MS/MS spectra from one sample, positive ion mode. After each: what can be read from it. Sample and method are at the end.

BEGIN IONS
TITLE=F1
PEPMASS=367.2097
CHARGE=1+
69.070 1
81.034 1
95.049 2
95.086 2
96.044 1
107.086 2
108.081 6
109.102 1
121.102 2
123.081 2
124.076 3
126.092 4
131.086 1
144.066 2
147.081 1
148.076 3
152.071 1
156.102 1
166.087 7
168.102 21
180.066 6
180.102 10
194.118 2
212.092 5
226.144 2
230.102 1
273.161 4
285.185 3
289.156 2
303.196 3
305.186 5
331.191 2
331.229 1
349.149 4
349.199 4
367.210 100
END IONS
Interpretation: Tentative composition C18H32NaO6+. The call may need more than this one scan. RT = 3.2 min

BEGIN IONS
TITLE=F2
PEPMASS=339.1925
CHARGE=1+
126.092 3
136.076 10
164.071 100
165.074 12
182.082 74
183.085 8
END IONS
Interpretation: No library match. Ranked ion formulas (unconfirmed): C17H27N2O5+ (score 0.68, explains 78%). Fragments with one fitting formula: 136.076 C8H10NO+. RT = 3.1 min

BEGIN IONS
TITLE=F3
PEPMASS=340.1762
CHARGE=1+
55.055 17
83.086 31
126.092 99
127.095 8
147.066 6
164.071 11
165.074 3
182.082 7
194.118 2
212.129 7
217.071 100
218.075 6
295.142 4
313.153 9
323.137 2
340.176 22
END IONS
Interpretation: Tentative composition C17H26NO6+. A better scan would help confirm this. RT = 3.2 min

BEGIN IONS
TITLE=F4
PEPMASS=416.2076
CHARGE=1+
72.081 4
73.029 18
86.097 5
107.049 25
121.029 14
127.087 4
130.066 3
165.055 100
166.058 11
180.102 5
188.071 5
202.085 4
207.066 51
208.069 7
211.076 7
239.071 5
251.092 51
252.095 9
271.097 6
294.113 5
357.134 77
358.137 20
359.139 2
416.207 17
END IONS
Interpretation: Peaks explained: 357.134 C20H21O6+, 251.092 C13H15O5+, 207.066 C11H11O4+, 165.055 C9H9O3+. Tentative composition C23H30NO6+. RT = 3.1 min

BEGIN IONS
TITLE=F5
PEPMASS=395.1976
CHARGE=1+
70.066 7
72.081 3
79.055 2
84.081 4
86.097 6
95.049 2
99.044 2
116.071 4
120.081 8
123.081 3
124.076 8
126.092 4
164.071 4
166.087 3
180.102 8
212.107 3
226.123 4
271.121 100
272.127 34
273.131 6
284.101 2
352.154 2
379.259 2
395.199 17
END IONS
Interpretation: Tentative composition C23H27N2O4+. A better scan would help confirm this. RT = 3.0 min

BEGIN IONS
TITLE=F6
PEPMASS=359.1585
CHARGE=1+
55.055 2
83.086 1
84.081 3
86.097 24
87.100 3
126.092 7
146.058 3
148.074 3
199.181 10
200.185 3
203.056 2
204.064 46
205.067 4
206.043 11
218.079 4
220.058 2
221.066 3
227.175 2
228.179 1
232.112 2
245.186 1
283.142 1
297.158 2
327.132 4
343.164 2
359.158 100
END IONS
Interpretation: C17H24N2NaO5+; most likely C17H24N2O5 as [M+Na]+. No structure assigned. RT = 3.0 min

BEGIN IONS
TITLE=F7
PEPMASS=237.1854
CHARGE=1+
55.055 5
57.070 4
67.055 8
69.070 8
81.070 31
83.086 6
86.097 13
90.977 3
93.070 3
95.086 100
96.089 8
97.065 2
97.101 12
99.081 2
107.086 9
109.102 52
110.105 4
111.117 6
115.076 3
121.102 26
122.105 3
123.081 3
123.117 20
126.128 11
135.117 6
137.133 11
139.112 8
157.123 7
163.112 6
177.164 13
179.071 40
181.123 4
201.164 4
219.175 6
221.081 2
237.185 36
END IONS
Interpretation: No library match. No formula scored well. Mass differences fit C2H4O2 to 177.164. Fragments with one fitting formula: 137.133 C10H17+, 123.117 C9H15+, 121.102 C9H13+, 109.102 C8H13+, 97.101 C7H13+, 95.086 C7H11+, 86.097 C5H12N+, 81.070 C6H9+. RT = 3.2 min

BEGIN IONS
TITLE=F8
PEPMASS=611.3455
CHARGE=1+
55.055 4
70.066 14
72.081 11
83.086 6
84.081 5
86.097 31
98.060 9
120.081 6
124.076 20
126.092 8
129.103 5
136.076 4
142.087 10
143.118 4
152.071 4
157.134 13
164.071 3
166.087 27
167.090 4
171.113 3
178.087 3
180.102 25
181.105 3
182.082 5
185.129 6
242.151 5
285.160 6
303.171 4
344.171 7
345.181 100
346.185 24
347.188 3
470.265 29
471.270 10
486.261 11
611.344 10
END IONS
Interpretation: C33H47N4O7+; most likely C33H46N4O7 as [M+H]+. No structure assigned. RT = 3.2 min

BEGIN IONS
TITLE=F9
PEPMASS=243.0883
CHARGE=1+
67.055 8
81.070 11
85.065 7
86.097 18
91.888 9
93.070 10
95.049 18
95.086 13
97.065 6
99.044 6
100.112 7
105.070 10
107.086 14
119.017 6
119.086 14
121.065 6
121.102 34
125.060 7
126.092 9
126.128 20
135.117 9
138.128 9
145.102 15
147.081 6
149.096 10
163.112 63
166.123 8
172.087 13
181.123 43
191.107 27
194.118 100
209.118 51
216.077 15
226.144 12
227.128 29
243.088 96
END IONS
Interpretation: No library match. No formula scored well. Mass differences fit HCN to 216.077. Fragments with one fitting formula: 172.087 C10H10N3+, 163.112 C11H15O+, 126.128 C8H16N+, 121.102 C9H13+, 119.086 C9H11+, 107.086 C8H11+, 95.049 C6H7O+, 86.097 C5H12N+. RT = 3.1 min

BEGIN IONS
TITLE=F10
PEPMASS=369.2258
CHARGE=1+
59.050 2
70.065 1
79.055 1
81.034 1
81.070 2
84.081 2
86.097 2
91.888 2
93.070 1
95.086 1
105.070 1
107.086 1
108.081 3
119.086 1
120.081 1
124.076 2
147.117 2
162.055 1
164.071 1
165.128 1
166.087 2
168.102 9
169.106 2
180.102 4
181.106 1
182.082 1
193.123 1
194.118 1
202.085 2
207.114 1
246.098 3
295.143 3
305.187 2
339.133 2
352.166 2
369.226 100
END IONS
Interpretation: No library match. No formula scored well. Fragments with one fitting formula: 147.117 C11H15+, 124.076 C7H10NO+, 108.081 C7H10N+, 95.086 C7H11+, 86.097 C5H12N+, 84.081 C5H10N+, 81.070 C6H9+, 59.050 C3H7O+. RT = 3.1 min

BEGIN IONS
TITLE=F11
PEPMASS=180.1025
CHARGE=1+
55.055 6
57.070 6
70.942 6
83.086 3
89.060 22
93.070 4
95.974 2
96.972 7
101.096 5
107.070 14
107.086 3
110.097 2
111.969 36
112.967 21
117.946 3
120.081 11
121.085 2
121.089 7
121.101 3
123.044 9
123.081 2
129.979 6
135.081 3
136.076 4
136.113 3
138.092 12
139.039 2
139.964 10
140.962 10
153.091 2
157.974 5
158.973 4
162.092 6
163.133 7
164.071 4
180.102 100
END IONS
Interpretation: Peaks explained: 162.092 C10H12NO+, 138.092 C8H12NO+, 123.044 C7H7O2+, 120.081 C8H10N+, 57.070 C4H9+, 55.055 C4H7+. C10H14NO2+; most likely C10H13NO2 as [M+H]+. No structure assigned. RT = 3.0 min

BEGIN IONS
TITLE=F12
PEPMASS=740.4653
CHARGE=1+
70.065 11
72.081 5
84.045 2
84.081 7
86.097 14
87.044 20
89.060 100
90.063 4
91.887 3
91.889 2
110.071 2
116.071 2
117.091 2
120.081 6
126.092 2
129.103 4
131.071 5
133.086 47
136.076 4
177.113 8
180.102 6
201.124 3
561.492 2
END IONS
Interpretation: [M+NH4]+ of C32H66O17; best candidate, uncertain: HO-PEG16-OH, OCCOCCOCCOCCOCCOCCOCCOCCOCCOCCOCCOCCOCCOCCOCCOCCO. Class: Organooxygen compounds. RT = 3.0 min.
Ranked candidates for C32H66O17 [M+NH4]+: HO-PEG16-OH, OCCOCCOCCOCCOCCOCCOCCOCCOCCOCCOCCOCCOCCOCCOCCOCCO, p=0.66 | other, p=0.34

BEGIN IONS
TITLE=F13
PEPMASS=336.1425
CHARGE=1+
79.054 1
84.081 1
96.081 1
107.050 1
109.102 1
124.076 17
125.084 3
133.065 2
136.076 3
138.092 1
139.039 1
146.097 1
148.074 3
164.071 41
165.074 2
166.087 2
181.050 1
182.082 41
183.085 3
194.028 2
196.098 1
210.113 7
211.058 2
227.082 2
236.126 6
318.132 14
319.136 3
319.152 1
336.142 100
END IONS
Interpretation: C15H23NNaO6+; most likely C15H23NO6 as [M+Na]+. No structure assigned. RT = 3.1 min

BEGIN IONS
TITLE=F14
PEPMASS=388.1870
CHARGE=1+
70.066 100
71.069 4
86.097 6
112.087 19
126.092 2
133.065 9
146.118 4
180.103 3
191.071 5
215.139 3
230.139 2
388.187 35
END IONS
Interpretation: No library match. Ranked ion formulas (unconfirmed): C20H26N3O5+ (score 0.53, explains 93%). The first would be C20H25N3O5 as [M+H]+. Under C20H26N3O5+: assigned ions: 112.087 C5H10N3+, 70.066 C4H8N+. RT = 3.1 min

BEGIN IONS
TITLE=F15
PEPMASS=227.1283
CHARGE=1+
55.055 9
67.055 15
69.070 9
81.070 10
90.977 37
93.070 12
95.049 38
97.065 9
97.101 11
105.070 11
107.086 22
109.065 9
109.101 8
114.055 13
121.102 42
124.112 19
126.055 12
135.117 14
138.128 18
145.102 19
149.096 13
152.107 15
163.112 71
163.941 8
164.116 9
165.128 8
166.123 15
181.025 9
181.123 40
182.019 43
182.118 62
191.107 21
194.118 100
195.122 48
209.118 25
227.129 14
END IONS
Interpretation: Fragment formulas: 181.123 C11H17O2+, 163.112 C11H15O+, 121.102 C9H13+. C12H19O4+; most likely C12H18O4 as [M+H]+. No structure assigned. Much of the strong signal is not assigned to this ion. RT = 3.1 min

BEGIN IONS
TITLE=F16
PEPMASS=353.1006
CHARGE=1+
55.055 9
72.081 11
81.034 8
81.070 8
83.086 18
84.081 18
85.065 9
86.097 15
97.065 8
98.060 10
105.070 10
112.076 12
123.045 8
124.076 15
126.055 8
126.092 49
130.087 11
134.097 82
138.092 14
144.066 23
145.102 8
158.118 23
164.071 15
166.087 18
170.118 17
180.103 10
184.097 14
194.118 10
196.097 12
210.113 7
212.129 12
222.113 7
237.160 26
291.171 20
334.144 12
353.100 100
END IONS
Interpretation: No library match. No formula scored well. Fragments with one fitting formula: 170.118 C9H16NO2+, 158.118 C8H16NO2+, 144.066 C6H10NO3+, 134.097 C9H12N+, 126.092 C7H12NO+, 124.076 C7H10NO+, 84.081 C5H10N+, 83.086 C6H11+. RT = 3.0 min

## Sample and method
Instrument: maXis II
Run type: standard
Data set: Foodomics - Workshop Dataset
